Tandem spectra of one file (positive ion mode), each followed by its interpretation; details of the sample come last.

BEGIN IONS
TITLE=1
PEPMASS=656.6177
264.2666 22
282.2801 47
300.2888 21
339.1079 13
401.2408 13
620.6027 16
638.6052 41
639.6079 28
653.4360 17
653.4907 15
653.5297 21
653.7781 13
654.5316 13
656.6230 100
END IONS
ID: Precursor loses H2O to 638.6052. RT = 9.0 min

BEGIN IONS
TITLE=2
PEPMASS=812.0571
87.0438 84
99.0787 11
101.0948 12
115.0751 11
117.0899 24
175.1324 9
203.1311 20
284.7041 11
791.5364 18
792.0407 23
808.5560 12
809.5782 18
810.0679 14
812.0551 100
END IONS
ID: Low-mass fragments fit 87.0438 C4H7O2+. RT = 9.0 min

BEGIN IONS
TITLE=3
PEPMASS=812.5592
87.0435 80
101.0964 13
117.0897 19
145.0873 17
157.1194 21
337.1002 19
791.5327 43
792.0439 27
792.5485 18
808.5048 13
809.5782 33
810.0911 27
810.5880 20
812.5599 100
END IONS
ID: Low-mass fragments fit 101.0964 C6H13O+, 87.0435 C4H7O2+. RT = 9.0 min

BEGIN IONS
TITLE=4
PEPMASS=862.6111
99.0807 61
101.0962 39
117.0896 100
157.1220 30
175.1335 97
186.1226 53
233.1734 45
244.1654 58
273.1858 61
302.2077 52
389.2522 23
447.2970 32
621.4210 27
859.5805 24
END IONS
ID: Low-mass fragments fit 101.0962 C6H13O+, 99.0807 C6H11O+. RT = 9.1 min

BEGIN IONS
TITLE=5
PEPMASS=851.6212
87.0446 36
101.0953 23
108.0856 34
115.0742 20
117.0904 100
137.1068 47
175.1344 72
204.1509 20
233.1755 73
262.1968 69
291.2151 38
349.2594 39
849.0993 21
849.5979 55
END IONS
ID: Low-mass fragments fit 137.1068 C8H13N2+, 87.0446 C4H7O2+. RT = 9.1 min

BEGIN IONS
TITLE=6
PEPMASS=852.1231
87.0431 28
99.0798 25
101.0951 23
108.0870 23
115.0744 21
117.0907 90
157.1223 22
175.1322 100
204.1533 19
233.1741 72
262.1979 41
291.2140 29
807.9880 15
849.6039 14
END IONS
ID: Low-mass fragments fit 157.1223 C9H17O2+, 87.0431 C4H7O2+. RT = 9.1 min

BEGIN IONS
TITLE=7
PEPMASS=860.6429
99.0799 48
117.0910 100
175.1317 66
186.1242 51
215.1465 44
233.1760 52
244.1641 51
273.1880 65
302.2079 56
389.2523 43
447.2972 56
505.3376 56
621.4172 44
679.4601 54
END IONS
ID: Low-mass fragments fit 117.0910 C6H13O2+. RT = 9.1 min

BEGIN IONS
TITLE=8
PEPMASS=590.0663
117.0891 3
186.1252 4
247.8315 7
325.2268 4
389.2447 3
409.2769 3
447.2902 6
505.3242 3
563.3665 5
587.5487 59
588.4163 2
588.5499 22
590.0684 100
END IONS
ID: Reads as inorganic or metal-containing ion. Confidence 0.80. RT = 9.1 min

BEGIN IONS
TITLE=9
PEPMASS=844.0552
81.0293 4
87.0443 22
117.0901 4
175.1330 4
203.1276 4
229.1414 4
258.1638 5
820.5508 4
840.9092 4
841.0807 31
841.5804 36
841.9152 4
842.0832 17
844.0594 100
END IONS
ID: Low-mass fragments fit 87.0443 C4H7O2+. RT = 9.2 min

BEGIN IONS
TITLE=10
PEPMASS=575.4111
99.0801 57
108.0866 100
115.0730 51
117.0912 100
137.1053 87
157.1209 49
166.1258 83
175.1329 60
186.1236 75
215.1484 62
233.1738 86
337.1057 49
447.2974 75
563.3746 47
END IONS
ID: Low-mass fragments fit 117.0912 C6H13O2+. RT = 9.2 min

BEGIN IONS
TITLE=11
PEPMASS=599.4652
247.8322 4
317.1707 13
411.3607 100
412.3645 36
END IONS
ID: Best ion formula, uncertain: C38H63O5+. This scan alone may not settle the call. Confidence 0.71. RT = 9.2 min.
Peaks:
  411.3607: C29H47O+

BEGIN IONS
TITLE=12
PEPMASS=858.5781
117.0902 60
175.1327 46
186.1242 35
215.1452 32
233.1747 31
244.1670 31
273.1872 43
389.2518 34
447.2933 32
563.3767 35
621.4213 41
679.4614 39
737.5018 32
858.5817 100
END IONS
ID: No confident match or formula. RT = 9.2 min

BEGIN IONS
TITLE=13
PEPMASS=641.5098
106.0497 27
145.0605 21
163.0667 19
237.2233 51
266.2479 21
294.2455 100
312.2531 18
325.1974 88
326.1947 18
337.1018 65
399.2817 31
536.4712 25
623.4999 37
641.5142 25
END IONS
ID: Composition C36H69N2O7+; not identified further. RT = 9.2 min

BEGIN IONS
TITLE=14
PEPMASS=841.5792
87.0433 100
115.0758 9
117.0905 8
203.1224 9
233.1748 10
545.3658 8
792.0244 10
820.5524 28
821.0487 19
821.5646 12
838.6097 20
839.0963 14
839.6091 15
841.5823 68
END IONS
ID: Low-mass fragments fit 115.0758 C6H11O2+, 87.0433 C4H7O2+. RT = 9.2 min

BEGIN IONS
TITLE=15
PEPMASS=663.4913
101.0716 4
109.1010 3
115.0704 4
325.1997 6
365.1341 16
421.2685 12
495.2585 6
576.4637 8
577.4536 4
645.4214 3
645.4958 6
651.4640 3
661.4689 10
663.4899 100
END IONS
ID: Best ion formula, uncertain: C36H68N2NaO7+. This scan alone may not settle the call. RT = 9.2 min

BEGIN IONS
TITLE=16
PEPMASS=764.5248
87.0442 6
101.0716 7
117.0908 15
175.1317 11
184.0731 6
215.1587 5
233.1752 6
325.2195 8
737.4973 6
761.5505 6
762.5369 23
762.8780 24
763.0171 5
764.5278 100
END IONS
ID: Low-mass fragments fit 101.0716 C4H9N2O+, 87.0442 C4H7O2+. RT = 9.2 min

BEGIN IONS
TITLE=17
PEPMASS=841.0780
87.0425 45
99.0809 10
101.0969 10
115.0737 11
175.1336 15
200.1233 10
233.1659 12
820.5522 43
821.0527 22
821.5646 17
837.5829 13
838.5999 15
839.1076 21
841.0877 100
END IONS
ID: Low-mass fragments fit 99.0809 C6H11O+. RT = 9.2 min

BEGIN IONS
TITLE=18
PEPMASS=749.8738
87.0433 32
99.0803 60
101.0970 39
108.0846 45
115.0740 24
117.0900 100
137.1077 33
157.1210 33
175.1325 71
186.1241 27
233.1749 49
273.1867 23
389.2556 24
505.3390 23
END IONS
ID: Low-mass fragments fit 137.1077 C8H13N2+, 87.0433 C4H7O2+. RT = 9.2 min

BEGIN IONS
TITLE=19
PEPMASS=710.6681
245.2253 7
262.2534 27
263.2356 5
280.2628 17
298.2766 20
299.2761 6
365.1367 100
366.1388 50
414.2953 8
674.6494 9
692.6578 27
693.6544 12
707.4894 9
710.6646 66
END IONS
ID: Composition C44H88NO5+; not identified further. RT = 9.2 min

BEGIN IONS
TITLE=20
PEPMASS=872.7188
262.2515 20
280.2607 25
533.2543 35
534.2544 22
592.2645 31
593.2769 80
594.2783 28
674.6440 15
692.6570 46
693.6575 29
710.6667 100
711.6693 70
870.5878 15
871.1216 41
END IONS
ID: Probably HexCer 44:1;O4, C50H97NO10, as [M+H]+. RT = 9.3 min

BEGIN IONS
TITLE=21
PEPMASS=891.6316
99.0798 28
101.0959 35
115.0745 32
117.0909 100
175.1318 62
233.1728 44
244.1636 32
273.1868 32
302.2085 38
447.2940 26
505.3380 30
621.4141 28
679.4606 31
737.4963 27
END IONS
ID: Low-mass fragments fit 117.0909 C6H13O2+. RT = 9.3 min

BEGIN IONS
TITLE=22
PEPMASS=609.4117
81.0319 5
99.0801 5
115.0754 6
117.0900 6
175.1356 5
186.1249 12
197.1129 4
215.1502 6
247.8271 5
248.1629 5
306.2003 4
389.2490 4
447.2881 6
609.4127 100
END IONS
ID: Low-mass fragments fit 115.0754 C6H11O2+. RT = 9.3 min

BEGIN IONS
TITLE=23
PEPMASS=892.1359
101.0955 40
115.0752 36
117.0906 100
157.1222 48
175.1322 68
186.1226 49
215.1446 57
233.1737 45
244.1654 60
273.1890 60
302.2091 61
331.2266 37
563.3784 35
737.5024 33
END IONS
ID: Low-mass fragments fit 157.1222 C9H17O2+. RT = 9.3 min

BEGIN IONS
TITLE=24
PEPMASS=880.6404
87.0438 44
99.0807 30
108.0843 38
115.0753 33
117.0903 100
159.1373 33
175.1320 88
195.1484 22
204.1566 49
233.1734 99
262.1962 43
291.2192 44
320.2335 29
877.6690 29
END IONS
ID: Low-mass fragments fit 99.0807 C6H11O+, 87.0438 C4H7O2+. RT = 9.3 min

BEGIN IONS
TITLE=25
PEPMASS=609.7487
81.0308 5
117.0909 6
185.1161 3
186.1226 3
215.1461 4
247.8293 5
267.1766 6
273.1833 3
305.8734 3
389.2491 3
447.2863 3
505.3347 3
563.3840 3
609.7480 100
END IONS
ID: Unknown. RT = 9.3 min

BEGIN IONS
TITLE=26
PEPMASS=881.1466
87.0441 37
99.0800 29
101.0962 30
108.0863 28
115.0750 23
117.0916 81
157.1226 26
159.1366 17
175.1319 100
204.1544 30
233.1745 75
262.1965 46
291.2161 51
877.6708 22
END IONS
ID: Low-mass fragments fit 157.1226 C9H17O2+, 117.0916 C6H13O2+, 101.0962 C6H13O+, 87.0441 C4H7O2+. RT = 9.4 min

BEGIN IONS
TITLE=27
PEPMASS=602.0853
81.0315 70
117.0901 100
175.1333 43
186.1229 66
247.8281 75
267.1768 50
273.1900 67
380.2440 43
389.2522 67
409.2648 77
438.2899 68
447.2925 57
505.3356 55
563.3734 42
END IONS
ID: Unassigned. RT = 9.4 min

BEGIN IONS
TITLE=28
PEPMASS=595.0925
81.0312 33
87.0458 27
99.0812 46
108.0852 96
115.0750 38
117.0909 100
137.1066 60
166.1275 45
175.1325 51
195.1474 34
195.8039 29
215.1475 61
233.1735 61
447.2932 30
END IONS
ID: Low-mass fragments fit 137.1066 C8H13N2+, 99.0812 C6H11O+. RT = 9.4 min

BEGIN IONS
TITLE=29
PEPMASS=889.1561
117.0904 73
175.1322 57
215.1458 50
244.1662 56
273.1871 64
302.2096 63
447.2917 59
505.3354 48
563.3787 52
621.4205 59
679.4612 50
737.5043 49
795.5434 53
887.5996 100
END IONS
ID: Unknown. RT = 9.4 min

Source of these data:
Organism or sample type: Homo sapiens
Acquired on: maXis
Study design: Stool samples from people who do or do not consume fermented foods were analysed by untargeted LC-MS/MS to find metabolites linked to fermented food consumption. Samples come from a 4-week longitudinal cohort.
Run details: material: feces
Project: Danone fermentation study
